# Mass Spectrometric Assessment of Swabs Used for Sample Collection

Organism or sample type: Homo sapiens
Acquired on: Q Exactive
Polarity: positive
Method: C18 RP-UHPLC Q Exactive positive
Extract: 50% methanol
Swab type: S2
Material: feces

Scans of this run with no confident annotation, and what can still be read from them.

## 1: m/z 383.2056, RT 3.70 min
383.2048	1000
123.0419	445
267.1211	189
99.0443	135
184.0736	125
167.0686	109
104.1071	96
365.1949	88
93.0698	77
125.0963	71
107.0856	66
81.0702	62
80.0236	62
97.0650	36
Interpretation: Mass differences fit H2O to 365.1949. Fragments with one fitting formula: 125.0963 C8H13O+, 107.0856 C8H11+, 104.1071 C5H14NO+, 99.0443 C5H7O2+, 97.0650 C6H9O+, 93.0698 C7H9+, 81.0702 C6H9+. Possible markers: 104.1071 (choline). No confident formula. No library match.

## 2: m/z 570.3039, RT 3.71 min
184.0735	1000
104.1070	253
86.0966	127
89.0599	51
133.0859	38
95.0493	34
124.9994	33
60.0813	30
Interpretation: Tentative formulas, best first: C25H49NO11P+ (score 0.58, explains 97%); C30H45NNaO8+ (score 0.33, explains 97%). If C25H49NO11P+: fragment formulas: 184.0735 C5H15NO4P+, 89.0599 C4H9O2+. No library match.

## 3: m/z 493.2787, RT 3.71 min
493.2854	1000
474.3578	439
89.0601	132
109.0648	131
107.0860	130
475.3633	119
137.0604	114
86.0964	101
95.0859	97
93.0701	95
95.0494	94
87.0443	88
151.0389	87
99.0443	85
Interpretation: Fragments with one fitting formula: 137.0604 C8H9O2+, 109.0648 C7H9O+, 107.0860 C8H11+, 99.0443 C5H7O2+, 95.0859 C7H11+, 95.0494 C6H7O+, 93.0701 C7H9+, 89.0601 C4H9O2+, 87.0443 C4H7O2+, 86.0964 C5H12N+. Possible markers: 89.0601 (polyethylene glycol unit), 86.0964 (leucine or isoleucine immonium). No confident formula. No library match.

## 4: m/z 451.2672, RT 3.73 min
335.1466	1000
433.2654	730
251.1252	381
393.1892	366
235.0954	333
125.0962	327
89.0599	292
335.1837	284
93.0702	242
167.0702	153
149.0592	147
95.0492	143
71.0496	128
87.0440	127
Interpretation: Fragments with one fitting formula: 125.0962 C8H13O+, 95.0492 C6H7O+, 93.0702 C7H9+, 89.0599 C4H9O2+, 87.0440 C4H7O2+, 71.0496 C4H7O+. Possible markers: 89.0599 (polyethylene glycol unit). No confident formula. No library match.

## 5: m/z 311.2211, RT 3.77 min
292.2269	1000
125.0963	500 (C8H13O+)
81.0700	441 (C6H9+)
95.0856	440 (C7H11+)
293.2374	308
109.1015	307 (C8H13+)
156.0774	307
151.1118	301 (C10H15O+)
123.0804	291 (C8H11O+)
111.0803	284 (C7H11O+)
127.1120	280 (C8H15O+)
138.1275	280
93.0698	271 (C7H9+)
107.0852	267 (C8H11+)
Interpretation: The ion is C18H31O4+.

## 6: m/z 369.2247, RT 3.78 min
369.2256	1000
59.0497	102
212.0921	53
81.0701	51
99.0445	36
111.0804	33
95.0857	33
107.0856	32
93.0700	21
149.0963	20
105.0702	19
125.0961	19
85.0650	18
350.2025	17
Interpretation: Fragments with one fitting formula: 149.0963 C10H13O+, 125.0961 C8H13O+, 111.0804 C7H11O+, 107.0856 C8H11+, 105.0702 C8H9+, 99.0445 C5H7O2+, 95.0857 C7H11+, 93.0700 C7H9+, 85.0650 C5H9O+, 81.0701 C6H9+, 59.0497 C3H7O+. No confident formula. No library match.

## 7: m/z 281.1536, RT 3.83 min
211.0755	1000 (C14H11O2+ (C5H10 lost))
263.2118	566
281.1528	528 (C19H21O2+ (precursor))
197.0598	242 (C13H9O2+ (C6H12 lost))
225.0914	235 (C15H13O2+ (C4H8 lost))
199.0757	92 (C13H11O2+ (C6H10 lost))
239.1069	76 (C16H15O2+ (C3H6 lost))
107.0492	76 (C7H7O+)
133.0647	63 (C9H9O+)
213.0916	47 (C14H13O2+ (C5H8 lost))
183.0806	41 (C13H11O+ (C6H10O lost))
212.0790	41
187.1126	38
147.0805	38
Interpretation: Ion C19H21O2+, likely [M+H]+ of C19H20O2; structure open.
Ranked candidates for C19H20O2 [M+H]+: Oc1ccc2cc1-c1cc(ccc1O)CCCC=CCC2 (in silico): 0.07; Oc1ccc2cc1Oc1ccc(cc1)CCCC=CCC2: 0.04; none of these: 0.89

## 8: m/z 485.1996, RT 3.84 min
485.1990	1000 (C21H34NaO11+ (precursor))
317.0844	991 (C11H18NaO9+)
89.0598	656 (C4H9O2+)
133.0859	268 (C6H13O3+)
73.0287	217 (C3H5O2+)
102.0674	104
87.0440	103 (C4H7O2+)
177.1117	87 (C8H17O4+)
80.0545	74
447.3455	61
69.0336	60 (C4H5O+)
318.0881	37
359.1969	35
317.1217	33
Interpretation: Best ion formula, uncertain: C21H34NaO11+.

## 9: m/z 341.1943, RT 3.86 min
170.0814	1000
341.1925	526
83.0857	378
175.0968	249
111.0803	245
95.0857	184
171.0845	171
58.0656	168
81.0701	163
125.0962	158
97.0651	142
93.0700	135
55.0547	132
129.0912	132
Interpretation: Fragments with one fitting formula: 129.0912 C7H13O2+, 125.0962 C8H13O+, 111.0803 C7H11O+, 97.0651 C6H9O+, 95.0857 C7H11+, 93.0700 C7H9+, 83.0857 C6H11+, 81.0701 C6H9+, 58.0656 C3H8N+, 55.0547 C4H7+. No confident formula. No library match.

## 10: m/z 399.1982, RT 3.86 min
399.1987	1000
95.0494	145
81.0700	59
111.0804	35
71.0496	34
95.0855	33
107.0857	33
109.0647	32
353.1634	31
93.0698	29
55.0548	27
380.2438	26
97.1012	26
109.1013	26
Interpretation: Fragments with one fitting formula: 111.0804 C7H11O+, 109.1013 C8H13+, 109.0647 C7H9O+, 107.0857 C8H11+, 97.1012 C7H13+, 95.0855 C7H11+, 95.0494 C6H7O+, 93.0698 C7H9+, 81.0700 C6H9+, 71.0496 C4H7O+, 55.0548 C4H7+. Tentative formulas, best first: C18H32NaO8+ (score 0.16, explains 82%). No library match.

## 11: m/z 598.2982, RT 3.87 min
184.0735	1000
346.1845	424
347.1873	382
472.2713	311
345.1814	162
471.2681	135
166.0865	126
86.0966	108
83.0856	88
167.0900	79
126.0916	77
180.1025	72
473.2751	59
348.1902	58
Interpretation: Fragments with one fitting formula: 126.0916 C7H12NO+, 86.0966 C5H12N+, 83.0856 C6H11+. No confident formula. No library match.

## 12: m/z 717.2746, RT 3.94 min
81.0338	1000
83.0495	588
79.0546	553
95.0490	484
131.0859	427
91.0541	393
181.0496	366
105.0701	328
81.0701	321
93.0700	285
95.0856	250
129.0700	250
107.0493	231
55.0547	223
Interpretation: Tentative formulas, best first: C36H45O15+ (score 0.71, explains 100%). If right, neutral C36H44O15, [M+H]+. If C36H45O15+: main product ions: 181.0496 C9H9O4+, 131.0859 C10H11+, 129.0700 C10H9+, 107.0493 C7H7O+, 105.0701 C8H9+, 95.0856 C7H11+, 95.0490 C6H7O+, 93.0700 C7H9+, 91.0541 C7H7+, 83.0495 C5H7O+, 81.0701 C6H9+, 81.0338 C5H5O+, 79.0546 C6H7+, 55.0547 C4H7+. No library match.

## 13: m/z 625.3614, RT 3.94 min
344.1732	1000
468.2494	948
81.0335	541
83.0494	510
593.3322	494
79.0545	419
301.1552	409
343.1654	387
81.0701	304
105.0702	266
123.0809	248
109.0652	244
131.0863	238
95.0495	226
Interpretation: Fragments with one fitting formula: 131.0863 C10H11+, 123.0809 C8H11O+, 109.0652 C7H9O+, 105.0702 C8H9+, 95.0495 C6H7O+, 83.0494 C5H7O+, 81.0701 C6H9+, 81.0335 C5H5O+, 79.0545 C6H7+. No confident formula. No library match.

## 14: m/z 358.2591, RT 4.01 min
209.1174	1000
295.1890	676
95.0858	385 (C7H11+)
243.0635	373
81.0700	370 (C6H9+)
107.0858	308 (C8H11+)
109.1012	289 (C8H13+)
123.0803	181 (C8H11O+)
121.1012	173 (C9H13+)
125.0960	171 (C8H13O+)
339.2347	152
119.0859	151 (C9H11+)
163.1120	149 (C11H15O+)
83.0857	146 (C6H11+)
Interpretation: Best ion formula, uncertain: C19H36NO5+.

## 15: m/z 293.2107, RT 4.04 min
293.2113	1000 (C18H29O3+ (precursor))
168.1021	772
125.0962	724 (C8H13O+)
151.1118	594 (C10H15O+)
275.2013	565 (C18H27O2+ (H2O lost))
149.0962	516 (C10H13O+)
107.0854	508 (C8H11+)
93.0700	443 (C7H9+)
95.0857	441 (C7H11+)
123.0805	440 (C8H11O+)
99.0804	413 (C6H11O+)
119.0856	379 (C9H11+)
127.1116	359 (C8H15O+)
71.0859	348 (C5H11+)
Interpretation: The ion is C18H29O3+. Likely class: Fatty Acyls.

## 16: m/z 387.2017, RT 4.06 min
143.0705	1000 (C7H11O3+)
83.0858	595 (C6H11+)
125.0963	559 (C8H13O+)
97.1014	558 (C7H13+)
69.0703	482 (C5H9+)
189.1124	351 (C9H17O4+)
387.2016	327 (C19H31O8+ (precursor))
97.0651	250 (C6H9O+)
111.0805	233 (C7H11O+)
55.0548	226 (C4H7+)
175.0972	215 (C8H15O4+)
79.0545	190 (C6H7+)
227.1277	171 (C12H19O4+)
161.0815	161 (C7H13O4+)
Interpretation: Ion C19H31O8+, likely [M+H]+ of C19H30O8; structure open.

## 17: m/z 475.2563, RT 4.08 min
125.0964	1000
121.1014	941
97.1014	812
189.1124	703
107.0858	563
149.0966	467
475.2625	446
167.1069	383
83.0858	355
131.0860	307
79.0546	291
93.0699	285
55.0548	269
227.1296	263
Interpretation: Fragments with one fitting formula: 149.0966 C10H13O+, 131.0860 C10H11+, 125.0964 C8H13O+, 121.1014 C9H13+, 107.0858 C8H11+, 97.1014 C7H13+, 93.0699 C7H9+, 83.0858 C6H11+, 79.0546 C6H7+, 55.0548 C4H7+. No confident formula. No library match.

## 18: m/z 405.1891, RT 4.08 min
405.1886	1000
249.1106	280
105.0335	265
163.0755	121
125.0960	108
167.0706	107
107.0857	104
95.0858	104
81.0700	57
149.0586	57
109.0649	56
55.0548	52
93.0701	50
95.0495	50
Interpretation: Fragments with one fitting formula: 125.0960 C8H13O+, 109.0649 C7H9O+, 107.0857 C8H11+, 95.0858 C7H11+, 95.0495 C6H7O+, 93.0701 C7H9+, 81.0700 C6H9+, 55.0548 C4H7+. No confident formula. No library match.

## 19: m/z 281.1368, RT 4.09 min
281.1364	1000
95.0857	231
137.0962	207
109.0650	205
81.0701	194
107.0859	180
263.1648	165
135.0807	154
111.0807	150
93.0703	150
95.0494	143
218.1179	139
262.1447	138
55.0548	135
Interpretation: Fragments with one fitting formula: 137.0962 C9H13O+, 135.0807 C9H11O+, 111.0807 C7H11O+, 109.0650 C7H9O+, 107.0859 C8H11+, 95.0857 C7H11+, 95.0494 C6H7O+, 93.0703 C7H9+, 81.0701 C6H9+, 55.0548 C4H7+. No confident formula. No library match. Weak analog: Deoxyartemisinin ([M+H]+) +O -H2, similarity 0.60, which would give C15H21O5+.

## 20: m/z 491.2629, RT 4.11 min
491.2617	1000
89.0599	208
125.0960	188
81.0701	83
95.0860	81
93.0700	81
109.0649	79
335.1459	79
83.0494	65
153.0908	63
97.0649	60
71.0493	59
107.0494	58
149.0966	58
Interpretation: Fragments with one fitting formula: 149.0966 C10H13O+, 125.0960 C8H13O+, 109.0649 C7H9O+, 107.0494 C7H7O+, 97.0649 C6H9O+, 95.0860 C7H11+, 93.0700 C7H9+, 89.0599 C4H9O2+, 83.0494 C5H7O+, 81.0701 C6H9+, 71.0493 C4H7O+. Possible markers: 89.0599 (polyethylene glycol unit). No confident formula. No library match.

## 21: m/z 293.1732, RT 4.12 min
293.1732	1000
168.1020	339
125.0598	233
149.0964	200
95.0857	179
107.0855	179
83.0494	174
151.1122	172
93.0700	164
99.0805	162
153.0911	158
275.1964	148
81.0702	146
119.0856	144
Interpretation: Fragments with one fitting formula: 151.1122 C10H15O+, 149.0964 C10H13O+, 125.0598 C7H9O2+, 119.0856 C9H11+, 107.0855 C8H11+, 99.0805 C6H11O+, 95.0857 C7H11+, 93.0700 C7H9+, 83.0494 C5H7O+, 81.0702 C6H9+. No confident formula. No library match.

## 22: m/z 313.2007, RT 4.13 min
267.1264	1000
125.0963	916 (C8H13O+)
107.0857	628 (C8H11+)
145.0892	417
95.0858	396 (C7H11+)
151.0393	386 (C8H7O3+)
81.0703	358 (C6H9+)
97.1011	322 (C7H13+)
282.1126	309
156.1021	279
123.0807	275 (C8H11O+)
137.0966	263 (C9H13O+)
270.2063	246
81.0338	246 (C5H5O+)
Interpretation: Best ion formula, uncertain: C17H29O5+.

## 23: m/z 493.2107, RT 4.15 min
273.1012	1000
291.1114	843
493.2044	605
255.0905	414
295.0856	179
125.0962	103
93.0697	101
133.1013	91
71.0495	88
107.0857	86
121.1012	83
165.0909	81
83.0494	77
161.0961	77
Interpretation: Fragments with one fitting formula: 133.1013 C10H13+, 125.0962 C8H13O+, 121.1012 C9H13+, 107.0857 C8H11+, 93.0697 C7H9+, 83.0494 C5H7O+, 71.0495 C4H7O+. No confident formula. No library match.

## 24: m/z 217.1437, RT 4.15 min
97.1013	1000 (C7H13+)
217.1437	798 (C11H21O4+ (precursor))
55.0548	704 (C4H7+)
125.0962	591 (C8H13O+ (C3H8O3 lost))
83.0857	423 (C6H11+)
107.0856	418 (C8H11+)
79.0544	411 (C6H7+)
81.0702	334 (C6H9+)
57.0340	253 (C3H5O+)
157.1012	240
95.0857	196 (C7H11+)
69.0703	193 (C5H9+)
119.0859	185 (C9H11+ (C2H10O4 lost))
147.1170	177
Interpretation: Tentatively the lipid MG 8:0;O (C11H22O5, [M+H-H2O]+).

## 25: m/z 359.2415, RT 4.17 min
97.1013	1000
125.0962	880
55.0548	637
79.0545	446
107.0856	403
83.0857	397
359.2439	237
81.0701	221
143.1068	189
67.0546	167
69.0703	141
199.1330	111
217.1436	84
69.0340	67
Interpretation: Tentative formulas, best first: C19H35O6+ (score 0.87, explains 98%). If right, neutral C19H34O6, [M+H]+. If C19H35O6+: assigned ions: 217.1436 C11H21O4+, 199.1330 C11H19O3+, 143.1068 C8H15O2+, 125.0962 C8H13O+, 107.0856 C8H11+, 97.1013 C7H13+, 83.0857 C6H11+, 81.0701 C6H9+, 79.0545 C6H7+, 69.0703 C5H9+, 69.0340 C4H5O+, 67.0546 C5H7+, 55.0548 C4H7+. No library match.

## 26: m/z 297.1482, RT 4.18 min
137.0599	1000 (C8H9O2+)
225.0914	777 (C15H13O2+ (C4H8O lost))
135.0442	731 (C8H7O2+)
297.1462	474 (C19H21O3+ (precursor))
279.1377	466 (C19H19O2+ (H2O lost))
133.0649	405 (C9H9O+)
107.0492	380 (C7H7O+)
144.0932	273 (C11H12+•)
91.0544	225 (C7H7+)
119.0491	212 (C8H7O+)
120.0573	199 (C8H8O+•)
109.0649	189 (C7H9O+)
81.0701	182 (C6H9+)
121.0651	174 (C8H9O+)
Interpretation: Best ion formula, uncertain: C19H21O3+. A better scan would help confirm this.

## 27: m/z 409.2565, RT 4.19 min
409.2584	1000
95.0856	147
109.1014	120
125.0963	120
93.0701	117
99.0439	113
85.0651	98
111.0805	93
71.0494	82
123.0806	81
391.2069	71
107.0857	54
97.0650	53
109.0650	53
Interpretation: Fragments with one fitting formula: 125.0963 C8H13O+, 123.0806 C8H11O+, 111.0805 C7H11O+, 109.1014 C8H13+, 109.0650 C7H9O+, 107.0857 C8H11+, 99.0439 C5H7O2+, 97.0650 C6H9O+, 95.0856 C7H11+, 93.0701 C7H9+, 85.0651 C5H9O+, 71.0494 C4H7O+. Tentative formulas, best first: C23H37O6+ (score 0.29, explains 95%). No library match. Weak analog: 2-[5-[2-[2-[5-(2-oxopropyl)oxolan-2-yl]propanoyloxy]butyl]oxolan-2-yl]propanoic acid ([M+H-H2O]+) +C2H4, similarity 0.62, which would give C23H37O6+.

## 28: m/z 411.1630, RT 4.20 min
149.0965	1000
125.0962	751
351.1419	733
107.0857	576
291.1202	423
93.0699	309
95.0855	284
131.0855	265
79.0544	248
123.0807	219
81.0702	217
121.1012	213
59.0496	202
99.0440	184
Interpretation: Mass differences fit C2H4O2 to 351.1419. Fragments with one fitting formula: 149.0965 C10H13O+, 131.0855 C10H11+, 125.0962 C8H13O+, 123.0807 C8H11O+, 121.1012 C9H13+, 107.0857 C8H11+, 99.0440 C5H7O2+, 95.0855 C7H11+, 93.0699 C7H9+, 81.0702 C6H9+, 79.0544 C6H7+, 59.0496 C3H7O+. Tentative formulas, best first: C24H27O4S+ (score 0.23, explains 100%); C18H28NaO9+ (score 0.17, explains 100%). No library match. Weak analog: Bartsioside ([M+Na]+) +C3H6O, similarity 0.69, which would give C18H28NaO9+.

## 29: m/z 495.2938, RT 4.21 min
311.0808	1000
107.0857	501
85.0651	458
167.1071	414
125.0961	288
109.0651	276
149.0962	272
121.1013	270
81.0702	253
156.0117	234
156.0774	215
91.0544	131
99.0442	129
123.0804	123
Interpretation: Fragments with one fitting formula: 149.0962 C10H13O+, 125.0961 C8H13O+, 123.0804 C8H11O+, 121.1013 C9H13+, 109.0651 C7H9O+, 107.0857 C8H11+, 99.0442 C5H7O2+, 91.0544 C7H7+, 85.0651 C5H9O+, 81.0702 C6H9+. No confident formula. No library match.
